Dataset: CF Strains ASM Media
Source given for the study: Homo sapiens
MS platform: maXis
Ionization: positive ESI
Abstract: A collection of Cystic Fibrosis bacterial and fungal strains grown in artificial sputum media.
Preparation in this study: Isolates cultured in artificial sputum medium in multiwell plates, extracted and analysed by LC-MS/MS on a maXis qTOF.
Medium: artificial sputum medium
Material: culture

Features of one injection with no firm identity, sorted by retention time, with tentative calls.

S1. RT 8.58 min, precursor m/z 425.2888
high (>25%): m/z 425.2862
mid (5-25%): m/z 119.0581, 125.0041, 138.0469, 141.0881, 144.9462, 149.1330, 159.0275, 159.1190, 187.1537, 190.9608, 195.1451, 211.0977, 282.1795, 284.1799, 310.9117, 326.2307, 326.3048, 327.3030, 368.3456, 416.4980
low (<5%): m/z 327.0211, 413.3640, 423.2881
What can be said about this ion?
Tentative composition C22H42NaO6+. This ion alone may not settle the call.

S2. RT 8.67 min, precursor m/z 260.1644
high (>25%): m/z 146.0634, 147.0689, 175.0629, 188.0711 [C11H10NO2+ (C5H12 lost)], 260.1629 [precursor]
mid (5-25%): m/z 102.0490, 118.0667, 127.1064, 129.0568, 130.0637, 134.0704, 134.0958 [C9H12N+], 155.0753, 158.0650, 159.0713, 162.0586, 172.0724, 176.0649, 176.1434 [C12H18N+ (C4H4O2 lost)], 183.0803 [C13H11O+ (C3H11NO lost)], 184.1024, 186.0552, 187.0528, 188.8295, 189.0782, 190.0827, 199.0576, 245.0448, 258.1509
low (<5%): m/z 85.0329
Identity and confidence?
C16H22NO2+; most likely C16H21NO2 as [M+H]+. No structure assigned. Likely class: Quinolines and derivatives. This scan alone may not settle the call.
Chance of each structure for C16H21NO2 [M+H]+: 2-heptyl-3-hydroxy-4(1H)-Quinolone, CCCCCCCc1nc2ccccc2c(O)c1O (0.39) | other (0.61)

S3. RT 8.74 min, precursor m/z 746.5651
high (>25%): m/z 184.0734 [C5H15NO4P+], 603.5324 [C39H71O4+], 605.5479 [C39H73O4+]
mid (5-25%): m/z 95.0894, 106.9664, 109.1023 [C8H13+], 119.9468, 121.0990, 173.0284, 177.1659, 185.0734, 223.0992, 265.2542 [C18H33O+], 265.2835, 267.2650, 268.1175 [C13H18NO5+], 291.1926, 306.2812 [C20H36NO+], 308.2883, 313.2679, 337.2695, 338.2083 [C15H33NO5P+], 339.2858, 341.3127, 342.3188, 353.2581, 354.2713, 366.3415, 387.1319, 391.3251, 399.0337, 466.3530 [C27H48NO5+], 483.3323, 604.5364, 606.5523, 607.5706 [C39H75O4+]
What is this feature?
Tentative composition C41H81NO8P+.

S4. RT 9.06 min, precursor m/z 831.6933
high (>25%): m/z 184.0736 [C5H15NO4P+]
mid (5-25%): m/z 185.0765, 647.5944, 689.6401
low (<5%): m/z 79.9850, 80.0917, 98.9882, 112.9630, 117.0882, 117.9998, 181.8533, 194.8758, 213.1069, 217.1068, 242.2865, 256.9592, 264.2615, 282.2831, 284.0057, 299.3012, 344.1603, 444.7297, 467.3152, 471.2166, 534.2849, 618.6188, 631.4711, 632.6242, 650.6500, 687.6959, 688.6710, 691.6633, 812.6475, 828.5305, 829.7128, 831.6923 [precursor]
Best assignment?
Tentatively the lipid SM 42:1;O3 (C47H95N2O7P, [M+H]+).

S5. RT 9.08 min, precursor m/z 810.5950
high (>25%): m/z 146.9811, 184.0732 [C5H15NO4P+]
mid (5-25%): m/z 98.9860, 118.1273, 121.1057, 175.0662, 184.1124 [C13H14N+], 186.0782, 198.9792 [C7H4O5P+], 208.0033, 215.1722, 236.0613, 237.2172, 251.1819, 262.0526, 363.6643, 381.3031, 468.2956, 567.3774, 575.5031 [C37H67O4+], 603.5440, 605.5430, 625.5161, 625.5629, 626.5200, 627.5263, 628.5399 [C37H75NO4P+], 649.5402, 693.9761, 749.5016, 749.6033, 751.5184, 751.5307 [C43H76O8P+ (C3H9N lost)], 752.5265 [C42H75NO8P+ (C4H10 lost)], 808.5862, 810.5996 [precursor]
Best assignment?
Likely the lipid PC 38:4 (C46H84NO8P, [M+H]+).

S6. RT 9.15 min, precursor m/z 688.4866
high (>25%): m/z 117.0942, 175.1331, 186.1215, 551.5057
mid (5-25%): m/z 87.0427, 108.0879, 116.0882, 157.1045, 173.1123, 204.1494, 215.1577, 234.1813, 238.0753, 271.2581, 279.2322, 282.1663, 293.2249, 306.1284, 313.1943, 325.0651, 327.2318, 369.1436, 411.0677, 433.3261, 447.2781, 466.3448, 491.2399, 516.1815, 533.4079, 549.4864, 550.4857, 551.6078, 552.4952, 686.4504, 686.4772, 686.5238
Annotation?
Low-mass fragments fit 87.0427 C4H7O2+.

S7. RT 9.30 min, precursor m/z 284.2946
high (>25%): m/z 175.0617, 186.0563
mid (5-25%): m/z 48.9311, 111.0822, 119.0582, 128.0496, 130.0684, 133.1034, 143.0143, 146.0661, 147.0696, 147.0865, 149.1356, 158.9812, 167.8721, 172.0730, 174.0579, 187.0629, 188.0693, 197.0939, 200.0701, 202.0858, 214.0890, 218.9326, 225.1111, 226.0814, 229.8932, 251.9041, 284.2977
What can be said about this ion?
Tentative composition C18H38NO+. Some main peaks are unassigned, so the spectrum may be mixed.

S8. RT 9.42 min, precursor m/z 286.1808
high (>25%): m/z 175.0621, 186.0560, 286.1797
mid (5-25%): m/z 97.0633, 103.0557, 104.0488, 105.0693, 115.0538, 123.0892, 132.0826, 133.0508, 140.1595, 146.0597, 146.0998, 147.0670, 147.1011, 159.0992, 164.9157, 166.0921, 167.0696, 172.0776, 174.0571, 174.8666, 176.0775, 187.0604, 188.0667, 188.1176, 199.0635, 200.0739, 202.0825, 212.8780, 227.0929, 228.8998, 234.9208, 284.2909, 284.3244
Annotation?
C18H24NO2+; most likely C18H23NO2 as [M+H]+. No structure assigned.

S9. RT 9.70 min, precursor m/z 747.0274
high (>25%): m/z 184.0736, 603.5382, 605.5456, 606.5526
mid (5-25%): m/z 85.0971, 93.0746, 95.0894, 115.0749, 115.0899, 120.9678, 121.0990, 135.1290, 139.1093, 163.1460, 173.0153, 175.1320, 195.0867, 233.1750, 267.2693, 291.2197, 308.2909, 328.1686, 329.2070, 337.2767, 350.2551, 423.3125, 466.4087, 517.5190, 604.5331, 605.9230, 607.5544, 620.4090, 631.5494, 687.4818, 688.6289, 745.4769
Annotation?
No confident match or formula.

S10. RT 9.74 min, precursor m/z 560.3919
high (>25%): m/z 560.3915 [precursor]
mid (5-25%): m/z 99.0434 [C5H7O2+], 107.0512, 121.0226, 125.1020, 127.0729 [C5H12NaO2+], 147.1154, 162.1245 [C9H17NNa+], 163.1108, 173.0939 [C10H14NaO+], 208.1401, 213.0780, 218.1156 [C11H17NNaO2+], 236.1273, 243.1320, 252.1501, 285.8109, 307.1971, 321.9723, 333.1028, 336.1465, 388.2480 [C21H35NNaO4+], 413.2914 [C23H41O6+], 417.3343, 443.3517, 446.8956, 448.2695 [C23H39NNaO6+], 482.8608, 500.3719 [C29H51NNaO4+ (C2H4O2 lost)], 501.3783, 517.3292, 522.2556, 527.4608, 557.4496, 557.5091, 558.3771
What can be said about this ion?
C31H55NNaO6+; most likely C31H55NO6 as [M+Na]+. No structure assigned. This scan alone may not settle the call.

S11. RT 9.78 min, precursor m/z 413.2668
high (>25%): m/z 189.0168, 301.1399 [C16H22NaO4+], 413.2658 [precursor]
mid (5-25%): m/z 81.0731, 94.0667, 95.0874, 129.1088, 161.0984, 164.9639, 171.0055, 172.0153, 173.1356, 174.0602, 186.0726, 188.9333, 189.0481, 190.0196, 190.1210, 206.9706, 213.9375, 228.8964, 240.8466, 261.8883, 284.8067, 287.2407, 290.2435, 301.0988, 301.1772 [C17H26NaO3+], 302.1462, 303.1443, 304.2841, 323.0429, 324.3626, 353.1048, 388.8742, 411.3407
Which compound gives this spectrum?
[M+Na]+ of C24H38O4; a weak lead is Dioctyl Phthalate, CCCCCCCCOC(=O)c1ccccc1C(=O)OCCCCCCCC or something close to it.
Chance of each structure for C24H38O4 [M+Na]+: Dioctyl Phthalate, CCCCCCCCOC(=O)c1ccccc1C(=O)OCCCCCCCC (0.32) | Diisooctyl phthalate, CC(C)CCCCCOC(=O)c1ccccc1C(=O)OCCCCCC(C)C (0.21) | CCCCCCC(C)OC(=O)c1ccccc1C(=O)OC(C)CCCCCC (0.05) | other (0.42)

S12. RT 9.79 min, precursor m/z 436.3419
high (>25%): m/z 149.0241 [C8H5O3+]
mid (5-25%): m/z 121.0289 [C7H5O2+], 148.9509, 150.0237, 156.1390 [C9H18NO+], 167.0332 [C8H7O4+], 171.0833, 173.0441, 178.9962, 195.0006, 199.9925, 212.0286, 213.0110, 214.0160, 217.0013, 249.0440, 264.2646, 293.2994, 306.9947, 337.3168, 351.3738, 353.2057, 375.2253, 376.3466, 378.2734
Best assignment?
Tentative composition C26H46NO4+.
Chance of each structure for C26H42O4 [M+NH4]+: Dinonyl phthalate, CCCCCCCCCOC(=O)c1ccccc1C(=O)OCCCCCCCCC (0.09) | Octyl decyl phthalate, CCCCCCCCCCOC(=O)c1ccccc1C(=O)OCCCCCCCC (0.04) | other (0.87)

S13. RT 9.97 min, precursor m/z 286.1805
high (>25%): m/z 146.0609 [C9H8NO+], 147.0680, 175.0636, 186.0562 [C11H8NO2+], 187.0576, 286.1812 [precursor]
mid (5-25%): m/z 92.0667, 93.0573, 102.0952, 109.0779, 134.0642, 142.8929, 144.0477, 146.0876, 158.0591 [C10H8NO+], 160.0816, 161.0859, 170.0682, 172.0702, 176.0327, 176.0676, 176.1066 [C11H14NO+], 183.0696, 185.0816, 185.8171, 188.0708 [C11H10NO2+ (C7H14 lost)], 189.0786, 190.0882, 192.8808, 200.0699 [C12H10NO2+ (C6H14 lost)], 202.0161, 202.0882, 212.0635, 212.8661, 214.0937, 228.9386
Which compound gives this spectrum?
C18H24NO2+; most likely C18H23NO2 as [M+H]+. No structure assigned.
Chance of each structure for C18H23NO2 [M+H]+: 1-hydroxy-2-(non-1-en-1-yl)quinolin-4-one, CCCCCCCC=Cc1cc(=O)c2ccccc2n1O (0.29) | 3-(3-cyclohexylpropyl)-4-hydroxy-1H-quinolin-2-one, O=c1[nH]c2ccccc2c(O)c1CCCC1CCCCC1 (0.03) | other (0.68)

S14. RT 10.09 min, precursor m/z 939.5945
high (>25%): m/z 939.5970 [precursor]
mid (5-25%): m/z 305.9785, 472.2374, 473.2354, 527.2970, 528.3026, 581.2443, 619.2962, 637.3047 [C36H45O10+], 638.3005, 640.4369, 694.3765, 732.4221, 749.4414 [C46H62NaO7+], 750.4388, 937.5767, 937.6180
low (<5%): m/z 162.0755, 163.1140, 171.1223, 184.0687, 415.1681, 528.0356, 529.3337, 542.1520, 583.3666 [C35H51O7+], 585.3488, 620.2850, 637.3524 [C39H50NaO6+], 638.3876, 699.5900, 733.4163, 751.4197 [C45H60NaO8+], 789.5165, 805.4943 [C48H69O10+], 922.3499
Identity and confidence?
[M+Na]+ of C56H84O10; best candidate, uncertain: CC(C)(C)c1cc(CCC(=O)OCC(CO)(COC(=O)CCc2cc(C(C)(C)C)c(O)c(C(C)(C)C)c2)COC(=O)CCc2cc(C(C)(C)C)c(O)c(C(C)(C)C)c2)cc(C(C)(C)C)c1O. This ion alone may not settle the call.

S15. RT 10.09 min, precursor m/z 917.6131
high (>25%): m/z 415.1734 [C23H27O7+], 471.2393 [C27H35O7+], 472.2367, 527.3018 [C31H43O7+], 528.2984, 581.2366 [C32H37O10+], 637.3026 [C36H45O10+], 693.3630 [C40H53O10+]
mid (5-25%): m/z 157.1192, 260.1701, 310.2879, 416.1751, 462.9808, 472.2913, 473.2435, 527.3603 [C29H51O8+], 529.3069, 563.2270 [C32H35O9+], 582.2406, 583.2458, 583.3607 [C35H51O7+], 619.2922 [C36H43O9+], 620.2925, 638.3005, 639.3033, 640.3217, 675.3482 [C40H51O9+], 676.3527, 694.3819, 695.3748 [C40H55O10+], 731.4129 [C44H59O9+], 732.4163, 734.4165, 750.4305, 787.4908, 899.6006 [C56H83O9+ (H2O lost)]
Identity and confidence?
[M+H]+ of C56H84O10; best candidate, uncertain: CC(C)(C)c1cc(CCC(=O)OCC(CO)(COC(=O)CCc2cc(C(C)(C)C)c(O)c(C(C)(C)C)c2)COC(=O)CCc2cc(C(C)(C)C)c(O)c(C(C)(C)C)c2)cc(C(C)(C)C)c1O. This scan alone may not settle the call.
Chance of each structure for C56H84O10 [M+H]+: CC(C)(C)c1cc(CCC(=O)OCC(CO)(COC(=O)CCc2cc(C(C)(C)C)c(O)c(C(C)(C)C)c2)COC(=O)CCc2cc(C(C)(C)C)c(O)c(C(C)(C)C)c2)cc(C(C)(C)C)c1O (0.68) | other (0.32)

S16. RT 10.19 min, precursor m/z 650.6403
high (>25%): m/z 264.2680 [C18H34N+]
mid (5-25%): m/z 48.9213, 95.0894, 117.0902 [C6H13O2+], 123.0559, 137.1328 [C10H17+], 138.0538, 171.1040, 184.0121, 248.2384 [C17H30N+], 249.1067, 252.2673 [C17H34N+], 261.1265, 262.2515 [C18H32N+], 265.2705, 266.2766, 281.2686, 282.2771 [C18H36NO+], 283.2790, 285.2094, 296.1352, 307.1131, 310.2213, 341.3080, 363.1713, 475.3287, 483.3190, 584.9880, 616.5941, 630.6136, 647.4226, 647.4742, 648.4324, 648.4782, 648.5671, 648.6142
What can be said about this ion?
Tentatively the lipid Cer 42:1;O2 (C42H83NO3, [M+H]+).
